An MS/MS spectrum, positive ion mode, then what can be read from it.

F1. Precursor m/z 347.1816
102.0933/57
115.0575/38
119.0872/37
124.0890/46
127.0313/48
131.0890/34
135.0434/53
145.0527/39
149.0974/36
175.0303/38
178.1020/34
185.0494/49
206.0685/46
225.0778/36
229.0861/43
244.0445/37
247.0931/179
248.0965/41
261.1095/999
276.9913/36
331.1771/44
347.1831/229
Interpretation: Best ion formula, uncertain: C18H28NaO5+. Another ion of the same compound would help confirm this. Estimated probability 0.75. tR 5.3 min.
Annotated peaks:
347.1831 precursor
261.1095 C13H18NaO4+

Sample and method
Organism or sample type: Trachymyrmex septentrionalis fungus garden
Acquired on: maXis
Material: fungus garden
Method: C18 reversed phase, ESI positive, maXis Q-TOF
Extract: dichloromethane:methanol 2:1
Title: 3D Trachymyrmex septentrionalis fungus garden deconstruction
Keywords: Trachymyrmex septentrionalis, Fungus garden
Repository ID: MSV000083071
